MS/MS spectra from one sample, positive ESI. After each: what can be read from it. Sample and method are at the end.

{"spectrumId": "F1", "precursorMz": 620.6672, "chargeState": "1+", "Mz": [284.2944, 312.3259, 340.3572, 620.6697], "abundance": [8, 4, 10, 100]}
Best ion formula, uncertain: C42H86NO+. Confidence 0.67. RT = 4170 s.
Ranked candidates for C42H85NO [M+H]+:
  N-icosyldocosanamide, CCCCCCCCCCCCCCCCCCCCCC(=O)NCCCCCCCCCCCCCCCCCCCC: 30%
  N-docosylicosanamide, CCCCCCCCCCCCCCCCCCCCCCNC(=O)CCCCCCCCCCCCCCCCCCC: 12%
  N-tetracosyloctadecanamide, CCCCCCCCCCCCCCCCCCCCCCCCNC(=O)CCCCCCCCCCCCCCCCC: 6%
  something else: 52%

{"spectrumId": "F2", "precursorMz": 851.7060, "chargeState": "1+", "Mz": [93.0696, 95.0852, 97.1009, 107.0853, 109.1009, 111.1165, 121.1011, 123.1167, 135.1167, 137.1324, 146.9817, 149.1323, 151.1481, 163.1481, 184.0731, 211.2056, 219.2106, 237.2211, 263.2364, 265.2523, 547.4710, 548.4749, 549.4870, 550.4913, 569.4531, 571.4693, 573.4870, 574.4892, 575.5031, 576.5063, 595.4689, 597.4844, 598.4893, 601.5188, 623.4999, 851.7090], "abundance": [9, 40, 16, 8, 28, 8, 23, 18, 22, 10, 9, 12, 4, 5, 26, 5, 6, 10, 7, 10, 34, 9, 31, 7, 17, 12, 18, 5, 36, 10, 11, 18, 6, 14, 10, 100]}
By mass alone: 149.1323 C11H17+, 137.1324 C10H17+, 135.1167 C10H15+, 123.1167 C9H15+, 121.1011 C9H13+, 109.1009 C8H13+, 97.1009 C7H13+, 95.0852 C7H11+. RT = 4195 s

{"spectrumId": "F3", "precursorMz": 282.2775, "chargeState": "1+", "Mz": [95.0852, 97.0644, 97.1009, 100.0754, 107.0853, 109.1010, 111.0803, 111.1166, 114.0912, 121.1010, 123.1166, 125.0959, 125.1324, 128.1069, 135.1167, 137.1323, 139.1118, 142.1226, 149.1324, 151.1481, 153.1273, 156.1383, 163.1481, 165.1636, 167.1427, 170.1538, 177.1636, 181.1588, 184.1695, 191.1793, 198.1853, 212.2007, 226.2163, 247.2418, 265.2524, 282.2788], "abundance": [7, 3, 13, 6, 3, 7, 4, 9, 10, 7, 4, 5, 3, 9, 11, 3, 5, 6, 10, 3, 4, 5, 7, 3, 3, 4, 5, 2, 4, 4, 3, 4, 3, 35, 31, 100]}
Tentatively the lipid FA 18:1 amide (C18H35NO, [M+H]+). Confidence 0.61. RT = 4191 s

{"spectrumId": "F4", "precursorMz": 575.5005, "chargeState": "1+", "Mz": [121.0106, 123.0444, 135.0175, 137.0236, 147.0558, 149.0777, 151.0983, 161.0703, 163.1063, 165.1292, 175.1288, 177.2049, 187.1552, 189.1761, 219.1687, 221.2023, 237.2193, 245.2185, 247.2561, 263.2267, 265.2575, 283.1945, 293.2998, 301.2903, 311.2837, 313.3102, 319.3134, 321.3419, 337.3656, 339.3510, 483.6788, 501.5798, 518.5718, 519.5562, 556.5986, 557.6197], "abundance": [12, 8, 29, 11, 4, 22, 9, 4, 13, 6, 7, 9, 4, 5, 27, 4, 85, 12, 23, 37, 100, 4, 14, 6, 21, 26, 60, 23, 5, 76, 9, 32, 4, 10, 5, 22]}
Best ion formula, uncertain: C37H67O4+. A better scan would help confirm this. RT = 4191 s

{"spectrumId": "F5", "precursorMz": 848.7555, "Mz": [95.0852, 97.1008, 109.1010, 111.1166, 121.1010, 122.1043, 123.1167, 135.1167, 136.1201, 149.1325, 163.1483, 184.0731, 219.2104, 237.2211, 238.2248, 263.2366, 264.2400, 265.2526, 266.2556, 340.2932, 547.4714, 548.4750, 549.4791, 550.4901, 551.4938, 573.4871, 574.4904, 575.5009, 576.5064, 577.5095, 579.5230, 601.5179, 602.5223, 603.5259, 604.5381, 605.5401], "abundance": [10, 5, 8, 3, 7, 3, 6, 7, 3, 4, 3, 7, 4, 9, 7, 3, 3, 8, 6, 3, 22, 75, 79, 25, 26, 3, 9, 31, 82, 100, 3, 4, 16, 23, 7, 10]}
Best ion formula, uncertain: C53H100NO6+. The selected precursor is its M+2 isotope peak. RT = 4187 s

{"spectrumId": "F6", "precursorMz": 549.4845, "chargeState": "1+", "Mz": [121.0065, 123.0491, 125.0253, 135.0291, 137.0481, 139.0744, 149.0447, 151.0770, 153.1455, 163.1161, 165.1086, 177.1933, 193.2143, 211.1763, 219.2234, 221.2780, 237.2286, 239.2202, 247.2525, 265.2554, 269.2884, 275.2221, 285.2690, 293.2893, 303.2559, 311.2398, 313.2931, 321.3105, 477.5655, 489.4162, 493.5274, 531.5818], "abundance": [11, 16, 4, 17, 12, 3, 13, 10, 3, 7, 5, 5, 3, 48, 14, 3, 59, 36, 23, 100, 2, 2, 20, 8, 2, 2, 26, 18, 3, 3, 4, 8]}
Ion formula C35H65O4+; adduct and structure open. A better scan would help confirm this. RT = 4179 s

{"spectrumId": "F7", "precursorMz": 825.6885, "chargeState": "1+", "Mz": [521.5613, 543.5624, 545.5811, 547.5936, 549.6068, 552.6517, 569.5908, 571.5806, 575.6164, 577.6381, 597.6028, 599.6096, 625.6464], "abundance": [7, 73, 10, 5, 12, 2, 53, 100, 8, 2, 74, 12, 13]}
Ion formula C51H94NaO6+; adduct and structure open. A better scan would help confirm this. RT = 4186 s

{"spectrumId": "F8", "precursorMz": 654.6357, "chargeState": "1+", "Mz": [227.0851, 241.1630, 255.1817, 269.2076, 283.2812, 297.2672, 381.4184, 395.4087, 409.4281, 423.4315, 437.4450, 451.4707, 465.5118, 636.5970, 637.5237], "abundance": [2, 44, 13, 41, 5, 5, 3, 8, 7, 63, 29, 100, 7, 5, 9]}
Ion formula C41H84NO4+; adduct and structure open. A better scan would help confirm this. RT = 4184 s

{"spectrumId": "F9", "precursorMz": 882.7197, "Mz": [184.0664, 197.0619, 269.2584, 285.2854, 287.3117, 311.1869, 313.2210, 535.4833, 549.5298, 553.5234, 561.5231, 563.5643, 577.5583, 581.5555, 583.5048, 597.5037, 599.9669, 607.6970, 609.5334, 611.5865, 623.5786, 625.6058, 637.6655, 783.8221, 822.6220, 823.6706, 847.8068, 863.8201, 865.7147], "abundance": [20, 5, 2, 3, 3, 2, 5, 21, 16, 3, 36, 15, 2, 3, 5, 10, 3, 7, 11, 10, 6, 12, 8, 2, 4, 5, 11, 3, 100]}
Best ion formula, uncertain: C52H99NO7P+. The selected precursor is its M+2 isotope peak. RT = 4164 s

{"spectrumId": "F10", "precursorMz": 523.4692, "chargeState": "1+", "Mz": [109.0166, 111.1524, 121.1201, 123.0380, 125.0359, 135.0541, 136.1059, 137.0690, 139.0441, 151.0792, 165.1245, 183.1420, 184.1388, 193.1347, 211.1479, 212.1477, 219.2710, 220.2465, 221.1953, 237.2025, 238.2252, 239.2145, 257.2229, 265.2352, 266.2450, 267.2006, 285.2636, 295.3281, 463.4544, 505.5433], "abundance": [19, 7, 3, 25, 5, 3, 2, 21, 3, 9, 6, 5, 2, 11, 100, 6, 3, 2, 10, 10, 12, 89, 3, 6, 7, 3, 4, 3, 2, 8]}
Ion formula C33H63O4+; adduct and structure open. A better scan would help confirm this. RT = 4177 s

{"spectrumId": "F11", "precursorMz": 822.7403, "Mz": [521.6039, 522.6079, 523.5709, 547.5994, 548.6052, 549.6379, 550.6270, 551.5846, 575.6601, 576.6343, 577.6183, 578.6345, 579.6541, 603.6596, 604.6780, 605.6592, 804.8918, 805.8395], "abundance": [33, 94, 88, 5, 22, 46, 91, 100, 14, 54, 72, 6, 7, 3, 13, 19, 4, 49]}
Best ion formula, uncertain: C51H98NO6+. The selected precursor is its M+2 isotope peak. RT = 4179 s

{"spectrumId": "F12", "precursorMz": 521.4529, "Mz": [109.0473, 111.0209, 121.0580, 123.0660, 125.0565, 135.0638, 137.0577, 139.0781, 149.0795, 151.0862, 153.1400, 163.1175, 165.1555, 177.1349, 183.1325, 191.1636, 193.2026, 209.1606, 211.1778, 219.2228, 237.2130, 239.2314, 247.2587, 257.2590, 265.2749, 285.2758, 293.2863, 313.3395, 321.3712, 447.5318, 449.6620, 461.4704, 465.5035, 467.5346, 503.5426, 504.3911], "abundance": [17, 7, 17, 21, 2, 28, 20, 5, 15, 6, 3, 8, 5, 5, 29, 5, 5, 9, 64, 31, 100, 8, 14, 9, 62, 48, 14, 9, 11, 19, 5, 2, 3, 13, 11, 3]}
Ion formula C33H61O4+; adduct and structure open. A better scan would help confirm this. Much of the strong signal is not assigned to this ion. RT = 4182 s

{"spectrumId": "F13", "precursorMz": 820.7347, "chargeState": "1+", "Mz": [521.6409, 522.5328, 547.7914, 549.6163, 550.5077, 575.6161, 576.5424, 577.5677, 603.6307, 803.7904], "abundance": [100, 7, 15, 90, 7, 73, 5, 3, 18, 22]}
Best ion formula, uncertain: C51H98NO6+. A better scan would help confirm this. RT = 4175 s

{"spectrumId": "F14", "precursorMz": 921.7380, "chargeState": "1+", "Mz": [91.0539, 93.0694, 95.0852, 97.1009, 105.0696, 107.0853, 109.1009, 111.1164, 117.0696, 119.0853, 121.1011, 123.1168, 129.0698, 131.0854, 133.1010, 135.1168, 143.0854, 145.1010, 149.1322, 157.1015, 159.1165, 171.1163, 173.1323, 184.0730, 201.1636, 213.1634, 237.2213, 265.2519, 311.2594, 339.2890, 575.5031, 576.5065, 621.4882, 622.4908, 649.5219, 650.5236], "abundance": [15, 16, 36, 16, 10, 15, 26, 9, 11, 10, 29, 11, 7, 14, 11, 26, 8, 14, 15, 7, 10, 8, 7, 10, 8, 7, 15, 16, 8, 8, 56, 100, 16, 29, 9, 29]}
Best ion formula, uncertain: C54H102N2O7P+. Another ion of the same compound would help confirm this. Confidence 0.51. RT = 4164 s

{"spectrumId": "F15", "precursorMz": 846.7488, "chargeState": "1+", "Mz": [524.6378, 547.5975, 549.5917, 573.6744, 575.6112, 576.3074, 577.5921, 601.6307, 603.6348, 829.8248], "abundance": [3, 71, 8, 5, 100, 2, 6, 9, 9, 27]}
Best ion formula, uncertain: C53H100NO6+. RT = 4184 s

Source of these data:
Species: Homo sapiens
MS platform: LTQ Orbitrap Velos
Study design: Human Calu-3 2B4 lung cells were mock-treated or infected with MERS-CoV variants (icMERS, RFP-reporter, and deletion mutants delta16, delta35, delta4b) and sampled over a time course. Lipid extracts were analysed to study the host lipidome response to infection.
This injection: time: 7 hours; treatment: MERS-CoV delta35 mutant infection; material: Calu-3 2B4 cells; method: lipidomics, positive mode
Project: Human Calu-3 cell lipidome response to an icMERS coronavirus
